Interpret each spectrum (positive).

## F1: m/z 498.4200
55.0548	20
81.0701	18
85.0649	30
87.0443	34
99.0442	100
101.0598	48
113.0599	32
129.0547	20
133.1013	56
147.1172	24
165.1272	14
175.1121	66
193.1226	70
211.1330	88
Low-mass fragments fit 147.1172 C11H15+, 133.1013 C10H13+, 87.0443 C4H7O2+, 81.0701 C6H9+, 55.0548 C4H7+. No formula scored well. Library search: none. Elutes at 5.8 min.

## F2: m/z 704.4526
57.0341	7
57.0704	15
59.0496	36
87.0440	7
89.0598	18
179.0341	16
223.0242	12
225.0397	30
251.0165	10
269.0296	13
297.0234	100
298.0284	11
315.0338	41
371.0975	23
Low-mass fragments fit 89.0598 C4H9O2+, 87.0440 C4H7O2+, 59.0496 C3H7O+, 57.0704 C4H9+, 57.0341 C3H5O+. Often a marker: 89.0598 (polyethylene glycol unit); isomers are possible. Ranked ion formulas (unconfirmed): C36H67NO10P+ 0.11. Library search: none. Elutes at 5.6 min.

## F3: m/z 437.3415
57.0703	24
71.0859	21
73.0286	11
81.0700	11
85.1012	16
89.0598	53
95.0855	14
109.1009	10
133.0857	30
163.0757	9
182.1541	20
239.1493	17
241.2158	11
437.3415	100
Low-mass fragments fit 109.1009 C8H13+, 95.0855 C7H11+, 89.0598 C4H9O2+, 85.1012 C6H13+, 81.0700 C6H9+, 73.0286 C3H5O2+, 71.0859 C5H11+, 57.0703 C4H9+. Often a marker: 89.0598 (polyethylene glycol unit); isomers are possible. No formula scored well. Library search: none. Elutes at 5.6 min.

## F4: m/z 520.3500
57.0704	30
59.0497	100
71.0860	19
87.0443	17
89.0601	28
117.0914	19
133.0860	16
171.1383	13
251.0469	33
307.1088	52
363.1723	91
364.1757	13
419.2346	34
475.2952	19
Neutral losses: C2H7N to 475.2952. Low-mass fragments fit 117.0914 C6H13O2+, 89.0601 C4H9O2+, 87.0443 C4H7O2+, 71.0860 C5H11+, 59.0497 C3H7O+, 57.0704 C4H9+. Often a marker: 89.0601 (polyethylene glycol unit); isomers are possible. No formula scored well. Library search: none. Elutes at 5.6 min.

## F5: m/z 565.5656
57.0705	11	C4H9+
59.0496	5	C3H7O+
71.0859	12	C5H11+
85.1016	4	C6H13+
171.1380	11	C10H19O2+
281.2953	32	C18H37N2+
282.2782	100	C18H36NO+
283.2830	17
299.3059	21	C18H39N2O+
309.3263	33	C20H41N2+
310.3093	99	C20H40NO+
311.3125	21
327.3356	23	C20H43N2O+
565.5700	5	precursor
[M+H]+ of C36H72N2O2; probably N-[2-(hexadecanoylamino)ethyl]octadecanamide, CCCCCCCCCCCCCCCCCC(=O)NCCNC(=O)CCCCCCCCCCCCCCC or a near isomer. Estimated probability 0.72. Elutes at 5.8 min.
Chance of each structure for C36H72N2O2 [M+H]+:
72% N-[2-(hexadecanoylamino)ethyl]octadecanamide, CCCCCCCCCCCCCCCCCC(=O)NCCNC(=O)CCCCCCCCCCCCCCC
28% other

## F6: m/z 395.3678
57.0704	38	C4H9+
69.0703	35	C5H9+
71.0859	32	C5H11+
81.0701	77	C6H9+
85.1014	27	C6H13+
95.0856	45	C7H11+
105.0701	25	C8H9+
109.1013	27	C8H13+
133.1013	46	C10H13+
145.1013	82	C11H13+
147.1170	44	C11H15+
159.1171	76	C12H15+
173.1326	25	C13H17+
395.3680	100	precursor
C29H47+; most likely C29H50O2 as [M+H-2H2O]+. No structure assigned. Class: Steroids and steroid derivatives. Estimated probability 0.86. Elutes at 5.8 min.

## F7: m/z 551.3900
57.0704	11	C4H9+
69.0703	5	C5H9+
71.0858	10	C5H11+
81.0701	9	C6H9+
85.1013	8	C6H13+
89.0597	10
95.0855	8	C7H11+
97.1010	3	C7H13+
107.0854	3	C8H11+
109.1010	5	C8H13+
133.0857	8
183.1379	3	C11H19O2+
211.0940	10	C9H16NaO4+
551.3911	100	precursor
Ion formula probably C30H56NaO7+. Elutes at 5.6 min.

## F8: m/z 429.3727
57.0704	6	C4H9+
69.0702	9	C5H9+
71.0859	7	C5H11+
81.0701	16	C6H9+
83.0857	5	C6H11+
95.0856	16	C7H11+
97.1014	5	C7H13+
107.0857	5	C8H11+
109.1013	8	C8H13+
157.1013	6	C12H13+
159.1168	6	C12H15+
175.1118	11	C12H15O+
411.3625	12	C29H47O+ loss of H2O
429.3729	100	precursor
[M+H]+ of C29H48O2; a weak lead is CCC(CCC(C)C1CCC2C3C(=O)C=C4CC(O)CCC4(C)C3CCC12C)C(C)C or something close to it. Estimated probability 0.50. Elutes at 5.9 min.
Chance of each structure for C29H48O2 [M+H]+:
24% CCC(CCC(C)C1CCC2C3C(=O)C=C4CC(O)CCC4(C)C3CCC12C)C(C)C
10% 6alpha-hydroxystigmast-4-en-3-one, CCC(CCC(C)C1CCC2C3CC(O)C4=CC(=O)CCC4(C)C3CCC12C)C(C)C
5% CCC(CCC(C)C1CCC2C3C(C=O)=C4CC(O)CCC4(C)C3CCC12C)C(C)C
61% other

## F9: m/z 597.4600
57.0704	26	C4H9+
69.0703	12	C5H9+
71.0860	28	C5H11+
81.0701	19	C6H9+
83.0857	12	C6H11+
85.1014	18	C6H13+
89.0599	69	C4H9O2+
95.0857	22	C7H11+
109.1012	12	C8H13+
133.0861	36	C6H13O3+
137.0963	15	C9H13O+
177.1122	12	C8H17O4+
423.3622	100
424.3648	29
Ion formula probably C31H65O10+. The call may need more than this one scan. Estimated probability 0.52. Elutes at 5.8 min.
Chance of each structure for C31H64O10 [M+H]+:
7% CCCCOC(C)COC(C)COC(C)COC(C)COC(C)COC(C)COC(C)COC(C)COC(C)CO
7% CCCCOCC(C)OCC(C)OCC(C)OCC(C)OCC(C)OCC(C)OCC(C)OCC(C)OCC(C)O
86% other

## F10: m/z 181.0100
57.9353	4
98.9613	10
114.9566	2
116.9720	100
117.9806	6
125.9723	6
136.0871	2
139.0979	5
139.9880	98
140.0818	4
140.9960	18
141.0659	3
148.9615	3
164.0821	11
Reads as inorganic or metal-containing ion. This scan alone may not settle the call. Estimated probability 0.78. Elutes at 5.8 min.

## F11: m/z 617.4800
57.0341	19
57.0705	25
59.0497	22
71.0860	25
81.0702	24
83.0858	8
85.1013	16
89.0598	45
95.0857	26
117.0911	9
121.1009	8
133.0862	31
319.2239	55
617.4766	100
Low-mass fragments fit 121.1009 C9H13+, 95.0857 C7H11+, 89.0598 C4H9O2+, 85.1013 C6H13+, 83.0858 C6H11+, 81.0702 C6H9+, 71.0860 C5H11+, 59.0497 C3H7O+, 57.0705 C4H9+, 57.0341 C3H5O+. Often a marker: 89.0598 (polyethylene glycol unit); isomers are possible. No formula scored well. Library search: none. Elutes at 5.7 min.

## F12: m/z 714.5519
59.0497	10	C3H7O+
69.0703	9	C5H9+
71.0860	4	C5H11+
81.0700	13	C6H9+
94.0650	4	C6H8N+
95.0859	5	C7H11+
101.0594	9	C5H9O2+
107.0857	5	C8H11+
109.1013	4	C8H13+
250.2529	5	C17H32N+
262.2528	100	C18H32N+
263.2567	10
280.2632	5	C18H34NO+
516.4769	10	C34H62NO2+ loss of C6H14O7
A weak lead: HexCer 34:2;O3, C40H75NO9, [M+H]+. Estimated probability 0.62. Elutes at 5.9 min.

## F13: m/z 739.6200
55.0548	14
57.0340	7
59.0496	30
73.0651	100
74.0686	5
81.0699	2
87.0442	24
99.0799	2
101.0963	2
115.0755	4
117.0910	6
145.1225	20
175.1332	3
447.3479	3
Low-mass fragments fit 87.0442 C4H7O2+, 59.0496 C3H7O+, 57.0340 C3H5O+, 55.0548 C4H7+. Ranked ion formulas (unconfirmed): C43H83N2O7+ 0.19. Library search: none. Elutes at 5.8 min.

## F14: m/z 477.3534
57.0704	11	C4H9+
81.0701	10	C6H9+
95.0855	10	C7H11+
109.1011	8	C8H13+
143.1067	10	C8H15O2+
251.0468	16
252.0501	11
307.1093	9
308.1115	14
311.2940	8	C20H39O2+ loss of C7H11NaO3
363.1721	8
364.1758	20
415.3574	16	C26H48NaO2+ loss of CH2O3
477.3553	100	precursor
C27H50NaO5+; most likely C27H50O5 as [M+Na]+. No structure assigned. Estimated probability 0.73. Elutes at 5.6 min.

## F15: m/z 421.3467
57.0704	56	C4H9+
71.0859	59	C5H11+
73.0288	39
85.1013	40	C6H13+
89.0598	100
95.0857	28	C7H11+
133.0860	39
151.0965	31
159.1174	27	C12H15+
173.1330	29	C13H17+
191.1792	42	C14H23+
195.1235	42
217.1593	86	C15H21O+
421.3457	80	precursor
Ion formula C30H45O+; adduct and structure open. This scan alone may not settle the call. Estimated probability 0.95. Elutes at 5.9 min.

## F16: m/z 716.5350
57.0703	8	C4H9+
59.0497	48	C3H7O+
85.1015	9	C6H13+
87.0440	7	C4H7O2+
89.0600	8
95.0855	11	C7H11+
97.1013	11	C7H13+
101.0598	100	C5H9O2+
109.1011	12	C8H13+
125.0960	10	C8H13O+
133.0867	7
227.1274	7	C12H19O4+
571.9516	7
685.3221	7
Ion formula probably C39H74NO10+. Elutes at 5.8 min.

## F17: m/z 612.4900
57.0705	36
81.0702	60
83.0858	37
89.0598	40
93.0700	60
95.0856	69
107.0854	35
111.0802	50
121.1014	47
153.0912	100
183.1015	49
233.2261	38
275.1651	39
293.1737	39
Low-mass fragments fit 121.1014 C9H13+, 107.0854 C8H11+, 95.0856 C7H11+, 93.0700 C7H9+, 89.0598 C4H9O2+, 83.0858 C6H11+, 81.0702 C6H9+, 57.0705 C4H9+. Often a marker: 89.0598 (polyethylene glycol unit); isomers are possible. No formula scored well. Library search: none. Elutes at 5.7 min.

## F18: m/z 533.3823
57.0704	6	C4H9+
59.0609	10
71.0858	6	C5H11+
81.0701	6	C6H9+
83.0857	4	C6H11+
85.1013	4	C6H13+
89.0598	13
95.0856	5	C7H11+
109.1011	4	C8H13+
133.0858	5
171.1380	4	C10H19O2+
233.1146	13	C12H18NaO3+
333.2032	6	C18H30NaO4+
533.3810	100	precursor
Ion formula probably C30H54NaO6+. Estimated probability 0.59. Elutes at 5.6 min.

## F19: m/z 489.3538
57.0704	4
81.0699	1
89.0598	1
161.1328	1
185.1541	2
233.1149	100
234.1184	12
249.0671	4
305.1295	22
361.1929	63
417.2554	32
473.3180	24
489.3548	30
Ion formula C28H50NaO5+; adduct and structure open. This scan alone may not settle the call. Some main peaks are unassigned, so the spectrum may be mixed. Elutes at 5.7 min.

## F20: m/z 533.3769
57.0705	17	C4H9+
59.0497	10	C3H7O+
71.0859	15	C5H11+
81.0701	5	C6H9+
85.1012	4	C6H13+
89.0600	14
95.0859	4	C7H11+
109.1011	4	C8H13+
113.0598	11	C6H9O2+
133.0861	5
185.1536	5	C11H21O2+
211.1695	13	C13H23O2+
375.2090	12
533.3813	100	precursor
C30H54NaO6+; most likely C30H54O6 as [M+Na]+. No structure assigned. This ion alone may not settle the call. Estimated probability 0.73. Elutes at 5.8 min.

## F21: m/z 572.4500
57.0704	32	C4H9+
71.0860	43	C5H11+
81.0701	44	C6H9+
85.1013	21	C6H13+
87.0443	22	C4H7O2+
89.0598	100
95.0494	20	C6H7O+
95.0857	31	C7H11+
97.1016	12	C7H13+
109.0649	22	C7H9O+
111.0806	22	C7H11O+
133.0864	38
183.1022	28	C10H15O3+
207.1020	22	C12H15O3+
C32H62NO7+; most likely C32H58O7 as [M+NH4]+. No structure assigned. This scan alone may not settle the call. Estimated probability 0.70. Elutes at 5.7 min.

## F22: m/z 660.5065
57.0340	26	C3H5O+
57.0705	28	C4H9+
59.0497	100	C3H7O+
71.0860	21	C5H11+
81.0700	23	C6H9+
85.1014	21	C6H13+
87.0442	29	C4H7O2+
89.0598	59
95.0858	21	C7H11+
101.0599	15	C5H9O2+
109.1014	18	C8H13+
117.0910	24	C6H13O2+
125.0964	20	C8H13O+
133.0861	26
Ion formula probably C36H70NO9+. Elutes at 5.6 min.

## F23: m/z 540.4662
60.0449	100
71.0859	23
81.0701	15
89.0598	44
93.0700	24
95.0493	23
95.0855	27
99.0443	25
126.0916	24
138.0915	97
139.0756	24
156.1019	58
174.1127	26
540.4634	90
Low-mass fragments fit 95.0855 C7H11+, 93.0700 C7H9+, 89.0598 C4H9O2+, 81.0701 C6H9+, 71.0859 C5H11+, 60.0449 C2H6NO+. Often a marker: 89.0598 (polyethylene glycol unit); isomers are possible. No formula scored well. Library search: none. Elutes at 5.9 min.

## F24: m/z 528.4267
57.0703	19	C4H9+
81.0701	100	C6H9+
83.0493	36	C5H7O+
89.0598	39
99.0440	19	C5H7O2+
101.0597	34	C5H9O2+
127.0755	20	C7H11O2+
129.0547	25	C6H9O3+
149.0959	19	C10H13O+
163.1116	25	C11H15O+
167.1070	25	C10H15O2+
191.1068	43	C12H15O2+
209.1173	90	C12H17O3+
227.1280	23	C12H19O4+
C30H58NO6+; most likely C30H54O6 as [M+NH4]+. No structure assigned. Estimated probability 0.82. Elutes at 5.7 min.

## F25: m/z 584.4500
81.0700	47	C6H9+
93.0701	40	C7H9+
95.0855	38	C7H11+
99.0441	59	C5H7O2+
109.0649	46	C7H9O+
111.0806	43	C7H11O+
149.0960	57	C10H13O+
151.1119	87	C10H15O+
167.1067	42	C10H15O2+
183.1019	58	C10H15O3+
195.1020	47	C11H15O3+
283.2815	41
293.1746	100	C17H25O4+
293.2109	88	C18H29O3+
Ion formula probably C33H62NO7+. Estimated probability 0.54. Elutes at 5.7 min.

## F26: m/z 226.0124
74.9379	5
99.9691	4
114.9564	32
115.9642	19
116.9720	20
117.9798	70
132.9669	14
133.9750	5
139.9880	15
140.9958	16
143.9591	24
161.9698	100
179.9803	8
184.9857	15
Reads as inorganic or metal-containing ion. Estimated probability 0.80. Elutes at 5.7 min.

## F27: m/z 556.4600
57.0704	37	C4H9+
59.0497	35	C3H7O+
71.0860	29	C5H11+
81.0701	44	C6H9+
85.1013	15	C6H13+
87.0442	100	C4H7O2+
89.0599	33
95.0492	13	C6H7O+
95.0857	33	C7H11+
97.0650	13	C6H9O+
101.0599	14	C5H9O2+
109.0649	13	C7H9O+
133.0861	28
195.1378	15	C12H19O2+
C32H62NO6+; most likely C32H58O6 as [M+NH4]+. No structure assigned. This scan alone may not settle the call. Estimated probability 0.71. Elutes at 5.7 min.

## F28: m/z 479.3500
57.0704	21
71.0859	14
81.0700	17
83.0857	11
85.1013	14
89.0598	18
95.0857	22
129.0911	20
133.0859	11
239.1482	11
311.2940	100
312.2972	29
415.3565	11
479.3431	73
Low-mass fragments fit 95.0857 C7H11+, 89.0598 C4H9O2+, 85.1013 C6H13+, 83.0857 C6H11+, 81.0700 C6H9+, 71.0859 C5H11+, 57.0704 C4H9+. Often a marker: 89.0598 (polyethylene glycol unit); isomers are possible. Ranked ion formulas (unconfirmed): C25H52O6P+ 0.32. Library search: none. Elutes at 5.6 min.

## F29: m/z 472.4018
57.0704	6	C4H9+
81.0700	8	C6H9+
93.0703	9	C7H9+
95.0492	100	C6H7O+
95.0855	7	C7H11+
109.0649	7	C7H9O+
111.0804	37	C7H11O+
113.0598	7	C6H9O2+
135.0805	29	C9H11O+
153.0911	36	C9H13O2+
171.0652	9	C8H11O4+
305.1295	13
361.1935	24
417.2544	8
Ion formula probably C27H54NO5+. This scan alone may not settle the call. Estimated probability 0.59. Elutes at 5.6 min.

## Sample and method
Sample origin: Homo sapiens
Instrument: Q Exactive
Material: oral cavity swab
Time: day 8
Method: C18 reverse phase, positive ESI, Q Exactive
Extract: ethanol-water (9:1)
Tags: SEED, untargeted metabolomics, fecal
